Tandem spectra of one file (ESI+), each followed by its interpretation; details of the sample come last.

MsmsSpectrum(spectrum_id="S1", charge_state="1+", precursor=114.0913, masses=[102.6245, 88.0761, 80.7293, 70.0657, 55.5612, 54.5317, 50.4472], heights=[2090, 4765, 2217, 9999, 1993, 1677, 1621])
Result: Ion C6H12NO+, likely [M+H]+ of C6H11NO; structure open. Estimated probability 0.86. Elutes at 27.4 min. Energy setting: 35.
Peak assignments: 88.0761 C4H10NO+; 70.0657 C4H8N+
Structure candidates for C6H13NO2 [M+H-H2O]+, most likely first: 4-(2-Hydroxyethyl)morpholine, OCCN1CCOCC1, p=16%; other, p=84%

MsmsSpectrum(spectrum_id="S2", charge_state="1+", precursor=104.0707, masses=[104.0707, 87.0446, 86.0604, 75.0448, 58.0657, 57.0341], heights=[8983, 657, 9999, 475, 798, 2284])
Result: Tentatively 3-aminoisobutanoic acid, CC(CN)C(=O)O (C4H9NO2, [M+H]+). Estimated probability 0.62. Elutes at 27.2 min. Energy setting: 35.
Peak assignments: 104.0707 C4H10NO2+ precursor; 87.0446 C4H7O2+; 86.0604 C4H8NO+; 75.0448 C3H7O2+; 58.0657 C3H8N+; 57.0341 C3H5O+
Structure candidates for C4H9NO2 [M+H]+, most likely first: 3-aminoisobutanoic acid, CC(CN)C(=O)O, p=62%; other, p=38%

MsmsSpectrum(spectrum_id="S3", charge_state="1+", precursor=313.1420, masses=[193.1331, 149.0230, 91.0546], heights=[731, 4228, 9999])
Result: Likely Benzyl butyl phthalate, CCCCOC(=O)c1ccccc1C(=O)OCc1ccccc1 or a close isomer (C19H20O4, [M+H]+). Estimated probability 0.86. Elutes at 27.3 min. Energy setting: 35.
Peak assignments: 149.0230 C8H5O3+; 91.0546 C7H7+
Structure candidates for C19H20O4 [M+H]+, most likely first: Benzyl butyl phthalate, CCCCOC(=O)c1ccccc1C(=O)OCc1ccccc1, p=86%; other, p=14%

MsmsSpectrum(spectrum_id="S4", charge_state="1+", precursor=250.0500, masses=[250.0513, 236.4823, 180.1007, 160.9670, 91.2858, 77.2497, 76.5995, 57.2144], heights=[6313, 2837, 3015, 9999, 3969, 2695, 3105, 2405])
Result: Composition C7H17KNO4S+; not identified further. This ion alone may not settle the call. Much of the strong signal is not assigned to this ion. Elutes at 27.3 min. Energy setting: 35.

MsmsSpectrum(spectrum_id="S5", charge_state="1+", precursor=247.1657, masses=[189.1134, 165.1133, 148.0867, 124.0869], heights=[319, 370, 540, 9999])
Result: Best ion formula, uncertain: C12H19N6+. Estimated probability 0.74. Elutes at 27.3 min. Energy setting: 35.
Peak assignments: 148.0867 C8H10N3+; 124.0869 C6H10N3+

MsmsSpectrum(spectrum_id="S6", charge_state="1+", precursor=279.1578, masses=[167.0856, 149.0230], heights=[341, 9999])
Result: [M+H]+ of C16H22O4; a weak lead is Dibutyl phthalate, CCCCOC(=O)c1ccccc1C(=O)OCCCC or something close to it. Estimated probability 0.66. Elutes at 27.4 min. Energy setting: 35.
Peak assignments: 149.0230 C8H5O3+
Structure candidates for C16H22O4 [M+H]+, most likely first: Dibutyl phthalate, CCCCOC(=O)c1ccccc1C(=O)OCCCC, p=66%; Diisobutyl phthalate, CC(C)COC(=O)c1ccccc1C(=O)OCC(C)C, p=6%; other, p=28%

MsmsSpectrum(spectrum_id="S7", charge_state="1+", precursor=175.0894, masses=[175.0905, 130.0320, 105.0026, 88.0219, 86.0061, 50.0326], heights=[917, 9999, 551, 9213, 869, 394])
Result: Tentatively N,N-dimethylmorpholine-4-carbothioamide, CN(C)C(=S)N1CCOCC1 (C7H14N2OS, [M+H]+). Estimated probability 0.59. Elutes at 27.4 min. Energy setting: 35.
Peak assignments: 175.0905 C7H15N2OS+ precursor; 130.0320 C5H8NOS+; 88.0219 C3H6NS+; 86.0061 C3H4NS+
Structure candidates for C7H14N2OS [M+H]+, most likely first: N,N-dimethylmorpholine-4-carbothioamide, CN(C)C(=S)N1CCOCC1, p=59%; other, p=41%

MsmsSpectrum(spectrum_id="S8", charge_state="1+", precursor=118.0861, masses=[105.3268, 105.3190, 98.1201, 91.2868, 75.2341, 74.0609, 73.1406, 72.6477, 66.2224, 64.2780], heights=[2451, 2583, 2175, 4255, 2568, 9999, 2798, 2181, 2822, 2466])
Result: Composition C5H12NO2+; not identified further. Much of the strong signal is not assigned to this ion. Elutes at 27.3 min. Energy setting: 35.

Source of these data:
Organism: Mus musculus
Acquired on: Thermo Q Exactive Orbitrap
Study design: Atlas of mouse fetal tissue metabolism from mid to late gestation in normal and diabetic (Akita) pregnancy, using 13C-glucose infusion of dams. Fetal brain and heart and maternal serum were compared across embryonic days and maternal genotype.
Sample metadata: genotype: Akita diabetic dam; health: diabetic pregnancy (hyperglycemic); treatment: 13C-glucose infusion of dam for 3 hours; material: fetal brain; time: embryonic day 18
Project: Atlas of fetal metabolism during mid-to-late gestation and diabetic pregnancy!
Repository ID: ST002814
